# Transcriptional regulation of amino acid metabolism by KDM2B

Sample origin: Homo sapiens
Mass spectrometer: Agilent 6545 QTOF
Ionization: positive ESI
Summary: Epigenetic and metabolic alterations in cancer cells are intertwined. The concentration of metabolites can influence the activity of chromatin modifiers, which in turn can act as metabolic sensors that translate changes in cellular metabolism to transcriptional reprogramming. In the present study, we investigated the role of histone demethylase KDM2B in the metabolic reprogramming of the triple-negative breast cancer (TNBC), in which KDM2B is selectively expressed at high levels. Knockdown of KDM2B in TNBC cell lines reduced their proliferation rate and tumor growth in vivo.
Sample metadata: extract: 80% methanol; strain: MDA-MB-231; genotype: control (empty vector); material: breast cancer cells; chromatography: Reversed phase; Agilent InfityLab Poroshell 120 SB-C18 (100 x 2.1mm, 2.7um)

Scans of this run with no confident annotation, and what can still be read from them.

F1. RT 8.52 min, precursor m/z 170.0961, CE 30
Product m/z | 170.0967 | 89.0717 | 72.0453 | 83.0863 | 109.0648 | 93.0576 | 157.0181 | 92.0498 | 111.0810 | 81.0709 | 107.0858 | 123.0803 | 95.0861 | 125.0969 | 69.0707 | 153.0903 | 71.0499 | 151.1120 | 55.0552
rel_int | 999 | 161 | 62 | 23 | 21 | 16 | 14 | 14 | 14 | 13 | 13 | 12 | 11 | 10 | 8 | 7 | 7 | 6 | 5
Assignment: Composition C12H12N+; not identified further.

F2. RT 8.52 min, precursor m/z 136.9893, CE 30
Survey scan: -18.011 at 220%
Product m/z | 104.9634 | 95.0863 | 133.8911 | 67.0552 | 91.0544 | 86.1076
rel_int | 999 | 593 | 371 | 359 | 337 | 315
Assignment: Likely iron adduct ion: FeC2H9O3+. A better scan would help confirm this. Estimated probability 0.93.

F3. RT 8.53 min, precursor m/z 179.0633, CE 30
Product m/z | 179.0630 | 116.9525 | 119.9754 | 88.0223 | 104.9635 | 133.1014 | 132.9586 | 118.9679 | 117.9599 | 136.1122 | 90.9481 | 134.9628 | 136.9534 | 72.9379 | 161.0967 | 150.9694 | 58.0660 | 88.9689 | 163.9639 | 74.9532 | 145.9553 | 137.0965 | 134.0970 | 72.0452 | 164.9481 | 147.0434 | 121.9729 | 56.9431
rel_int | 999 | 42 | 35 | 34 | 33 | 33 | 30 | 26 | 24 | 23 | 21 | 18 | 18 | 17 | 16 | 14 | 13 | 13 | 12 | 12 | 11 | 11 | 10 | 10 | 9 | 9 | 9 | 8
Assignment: Reads as inorganic or metal-containing ion. A better scan would help confirm this. Estimated probability 0.78.

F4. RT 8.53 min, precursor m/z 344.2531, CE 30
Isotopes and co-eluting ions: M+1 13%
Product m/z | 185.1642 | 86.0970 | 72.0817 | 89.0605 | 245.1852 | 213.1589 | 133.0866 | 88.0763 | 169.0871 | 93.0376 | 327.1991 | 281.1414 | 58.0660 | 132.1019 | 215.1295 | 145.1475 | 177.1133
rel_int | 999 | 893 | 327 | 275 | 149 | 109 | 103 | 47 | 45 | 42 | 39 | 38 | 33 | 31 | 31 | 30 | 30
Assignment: Composition C17H34N3O4+; not identified further. Class: Polypeptides. Estimated probability 1.00.
Annotated peaks: 169.0871 = C9H13O3+ | 88.0763 = C4H10NO+ | 86.0970 = C5H12N+ | 72.0817 = C4H10N+

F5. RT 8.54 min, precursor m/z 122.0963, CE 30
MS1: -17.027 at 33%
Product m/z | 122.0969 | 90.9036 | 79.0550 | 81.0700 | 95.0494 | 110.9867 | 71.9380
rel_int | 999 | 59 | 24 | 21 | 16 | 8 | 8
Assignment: Composition C8H12N+; not identified further.

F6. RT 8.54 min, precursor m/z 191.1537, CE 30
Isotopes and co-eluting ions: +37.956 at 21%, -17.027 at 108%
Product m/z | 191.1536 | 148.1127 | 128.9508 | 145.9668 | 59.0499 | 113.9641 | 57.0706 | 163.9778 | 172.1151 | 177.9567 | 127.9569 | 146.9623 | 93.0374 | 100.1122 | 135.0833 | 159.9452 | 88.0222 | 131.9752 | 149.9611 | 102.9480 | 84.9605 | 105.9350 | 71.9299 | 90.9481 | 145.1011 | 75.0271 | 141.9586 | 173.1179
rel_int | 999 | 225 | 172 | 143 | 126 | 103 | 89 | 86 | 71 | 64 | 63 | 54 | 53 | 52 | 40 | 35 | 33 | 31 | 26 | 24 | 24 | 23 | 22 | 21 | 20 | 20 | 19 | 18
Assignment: By mass alone: 148.1127 C10H14N+, 100.1122 C6H14N+, 57.0706 C4H9+.

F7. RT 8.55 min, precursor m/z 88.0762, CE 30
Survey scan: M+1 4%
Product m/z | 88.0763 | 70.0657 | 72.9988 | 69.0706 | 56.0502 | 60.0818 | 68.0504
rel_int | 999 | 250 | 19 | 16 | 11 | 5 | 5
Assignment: Composition C4H10NO+; not identified further. Estimated probability 0.92.
Annotated peaks: 88.0763 = C4H10NO+ precursor | 70.0657 = C4H8N+ loss of H2O | 56.0502 = C3H6N+ loss of CH4O
Structure candidates, most likely first: Diethanolamine, OCCNCCO as [M+H-H2O]+: 0.28 | 1,2-dimethylaziridin-2-ol, CN1CC1(C)O as [M+H]+: 0.05 | 2-(1-Aziridinyl)ethanol, OCCN1CC1 as [M+H]+: 0.04 | other: 0.63

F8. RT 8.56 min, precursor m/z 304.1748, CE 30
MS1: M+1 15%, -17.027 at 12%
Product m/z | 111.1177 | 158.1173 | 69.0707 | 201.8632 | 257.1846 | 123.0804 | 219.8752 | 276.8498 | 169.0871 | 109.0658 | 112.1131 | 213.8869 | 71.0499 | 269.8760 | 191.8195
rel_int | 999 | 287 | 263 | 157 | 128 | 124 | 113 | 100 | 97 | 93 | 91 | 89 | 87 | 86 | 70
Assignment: Ion formula probably C14H26NO6+. Estimated probability 0.85.
Annotated peaks: 169.0871 = C9H13O3+ | 158.1173 = C8H16NO2+ | 123.0804 = C8H11O+ | 112.1131 = C7H14N+ | 111.1177 = C8H15+ | 109.0658 = C7H9O+ | 71.0499 = C4H7O+ | 69.0707 = C5H9+

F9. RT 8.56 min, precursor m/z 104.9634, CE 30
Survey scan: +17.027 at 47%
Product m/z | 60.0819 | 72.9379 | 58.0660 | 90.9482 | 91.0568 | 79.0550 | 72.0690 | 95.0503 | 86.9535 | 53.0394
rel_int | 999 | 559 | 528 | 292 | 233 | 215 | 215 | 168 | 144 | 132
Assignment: Likely iron adduct ion: FeCH5O2+. Estimated probability 0.97.

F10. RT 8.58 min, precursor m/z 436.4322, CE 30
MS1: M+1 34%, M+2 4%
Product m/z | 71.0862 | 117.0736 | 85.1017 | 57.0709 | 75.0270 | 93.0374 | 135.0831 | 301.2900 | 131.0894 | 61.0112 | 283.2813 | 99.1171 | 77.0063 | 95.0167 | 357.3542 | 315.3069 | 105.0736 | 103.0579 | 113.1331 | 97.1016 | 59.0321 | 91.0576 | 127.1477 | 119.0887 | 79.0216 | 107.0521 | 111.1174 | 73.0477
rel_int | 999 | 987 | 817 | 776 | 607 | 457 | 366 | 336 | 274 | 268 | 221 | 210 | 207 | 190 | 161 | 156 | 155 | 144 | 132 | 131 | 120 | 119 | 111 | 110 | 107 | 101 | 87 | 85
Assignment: By mass alone: 113.1331 C8H17+, 111.1174 C8H15+, 99.1171 C7H15+, 97.1016 C7H13+, 85.1017 C6H13+, 71.0862 C5H11+.

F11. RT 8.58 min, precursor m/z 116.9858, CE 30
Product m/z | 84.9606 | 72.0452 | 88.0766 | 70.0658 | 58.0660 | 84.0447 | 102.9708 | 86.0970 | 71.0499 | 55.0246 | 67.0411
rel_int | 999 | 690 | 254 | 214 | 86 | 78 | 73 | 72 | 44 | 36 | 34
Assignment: Mass differences fit CH4O to 84.9606.

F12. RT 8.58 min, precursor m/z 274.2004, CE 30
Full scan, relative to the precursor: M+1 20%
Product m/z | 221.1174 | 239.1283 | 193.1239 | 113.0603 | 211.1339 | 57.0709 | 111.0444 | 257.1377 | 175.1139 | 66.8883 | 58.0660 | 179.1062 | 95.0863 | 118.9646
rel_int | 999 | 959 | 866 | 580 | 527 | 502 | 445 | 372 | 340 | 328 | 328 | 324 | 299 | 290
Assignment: Ion formula probably C14H28NO4+.

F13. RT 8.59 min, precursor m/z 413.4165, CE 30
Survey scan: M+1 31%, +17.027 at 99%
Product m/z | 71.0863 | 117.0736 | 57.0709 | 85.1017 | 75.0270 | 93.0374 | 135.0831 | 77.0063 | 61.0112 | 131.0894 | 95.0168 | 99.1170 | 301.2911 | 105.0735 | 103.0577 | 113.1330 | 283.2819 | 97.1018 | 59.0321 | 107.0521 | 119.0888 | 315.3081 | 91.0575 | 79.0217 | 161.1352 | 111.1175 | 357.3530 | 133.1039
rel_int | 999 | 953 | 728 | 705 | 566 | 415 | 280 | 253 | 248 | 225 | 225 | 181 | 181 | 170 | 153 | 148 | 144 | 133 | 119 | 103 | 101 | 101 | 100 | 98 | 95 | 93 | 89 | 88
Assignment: By mass alone: 113.1330 C8H17+, 111.1175 C8H15+, 99.1170 C7H15+, 97.1018 C7H13+, 85.1017 C6H13+, 71.0863 C5H11+.

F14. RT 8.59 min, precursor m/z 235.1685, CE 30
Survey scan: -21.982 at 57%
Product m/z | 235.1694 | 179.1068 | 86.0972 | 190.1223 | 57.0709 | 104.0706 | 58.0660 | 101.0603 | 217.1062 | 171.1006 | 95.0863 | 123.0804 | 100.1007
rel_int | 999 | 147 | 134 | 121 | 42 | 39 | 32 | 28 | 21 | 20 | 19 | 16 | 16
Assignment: Mass differences fit C4H8 to 179.1068. By mass alone: 101.0603 C5H9O2+, 95.0863 C7H11+, 86.0972 C5H12N+, 58.0660 C3H8N+. Often a marker: 86.0972 (leucine or isoleucine immonium); isomers are possible.

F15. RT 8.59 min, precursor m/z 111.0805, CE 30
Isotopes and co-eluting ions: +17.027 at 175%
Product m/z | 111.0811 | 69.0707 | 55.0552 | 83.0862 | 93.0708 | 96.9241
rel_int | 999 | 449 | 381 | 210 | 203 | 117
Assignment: Composition C7H11O+; not identified further. Estimated probability 1.00.
Annotated peaks: 111.0811 = C7H11O+ precursor | 93.0708 = C7H9+ loss of H2O | 83.0862 = C6H11+ loss of CO | 69.0707 = C5H9+ loss of C2H2O | 55.0552 = C4H7+ loss of C3H4O
Structure candidates, most likely first: 5-propyloxolan-2-one, CCCC1CCC(=O)O1 as [M+H-H2O]+: 0.30 | 2-Ethyl-5-methylfuran, CCc1ccc(C)o1 as [M+H]+: 0.03 | other: 0.67

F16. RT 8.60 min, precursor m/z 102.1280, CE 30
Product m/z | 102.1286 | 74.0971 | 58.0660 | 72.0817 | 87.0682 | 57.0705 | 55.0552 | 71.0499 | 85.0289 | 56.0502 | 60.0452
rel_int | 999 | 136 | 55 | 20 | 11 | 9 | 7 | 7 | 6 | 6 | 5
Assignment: [M+H]+ of C6H15N; best candidate, uncertain: Triethylamine, CCN(CC)CC. Class: Organonitrogen compounds. Estimated probability 0.54.
Annotated peaks: 102.1286 = C6H16N+ precursor | 74.0971 = C4H12N+ loss of C2H4 | 72.0817 = C4H10N+ loss of C2H6 | 58.0660 = C3H8N+ loss of C3H8 | 57.0705 = C4H9+ loss of C2H7N | 55.0552 = C4H7+ loss of C2H9N
Structure candidates for C6H15N [M+H]+, most likely first: Triethylamine, CCN(CC)CC: 0.54 | other: 0.46

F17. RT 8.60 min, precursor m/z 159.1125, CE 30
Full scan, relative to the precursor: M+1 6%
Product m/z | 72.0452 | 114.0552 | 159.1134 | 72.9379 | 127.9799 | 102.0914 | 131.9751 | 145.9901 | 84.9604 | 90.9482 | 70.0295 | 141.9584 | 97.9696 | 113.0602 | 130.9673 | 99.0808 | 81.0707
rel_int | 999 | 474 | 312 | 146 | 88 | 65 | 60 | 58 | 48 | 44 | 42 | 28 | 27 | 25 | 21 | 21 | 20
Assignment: [M+H]+ of C7H14N2O2; best candidate, uncertain: N,N-dimethylmorpholine-4-carboxamide, CN(C)C(=O)N1CCOCC1. Estimated probability 0.55.
Annotated peaks: 159.1134 = C7H15N2O2+ precursor | 114.0552 = C5H8NO2+ loss of C2H7N | 102.0914 = C5H12NO+ loss of C2H3NO | 72.0452 = C3H6NO+ loss of C4H9NO | 70.0295 = C3H4NO+ loss of C4H11NO
Structure candidates for C7H14N2O2 [M+H]+, most likely first: N,N-dimethylmorpholine-4-carboxamide, CN(C)C(=O)N1CCOCC1: 0.55 | other: 0.45

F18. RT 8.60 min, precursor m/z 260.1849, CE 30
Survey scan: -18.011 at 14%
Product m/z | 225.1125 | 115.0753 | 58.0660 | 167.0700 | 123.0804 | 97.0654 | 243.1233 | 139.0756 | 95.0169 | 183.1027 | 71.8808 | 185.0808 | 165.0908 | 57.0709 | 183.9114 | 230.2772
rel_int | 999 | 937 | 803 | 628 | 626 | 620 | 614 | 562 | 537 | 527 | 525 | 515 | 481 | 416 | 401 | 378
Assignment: Ion formula probably C13H26NO4+. A better scan would help confirm this. Estimated probability 0.82.
Annotated peaks: 183.1027 = C10H15O3+ loss of C3H11NO | 165.0908 = C10H13O2+ loss of C3H13NO2 | 139.0756 = C8H11O2+ | 123.0804 = C8H11O+ | 115.0753 = C6H11O2+ | 97.0654 = C6H9O+ | 58.0660 = C3H8N+ | 57.0709 = C4H9+

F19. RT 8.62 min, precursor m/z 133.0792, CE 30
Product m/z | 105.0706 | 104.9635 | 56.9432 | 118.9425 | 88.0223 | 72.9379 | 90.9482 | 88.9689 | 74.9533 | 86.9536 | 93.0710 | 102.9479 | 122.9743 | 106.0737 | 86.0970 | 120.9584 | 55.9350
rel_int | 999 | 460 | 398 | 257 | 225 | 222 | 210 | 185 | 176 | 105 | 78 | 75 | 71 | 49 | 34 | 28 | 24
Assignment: Ion formula probably C5H13N2S+. Much of the strong signal is not assigned to this ion.
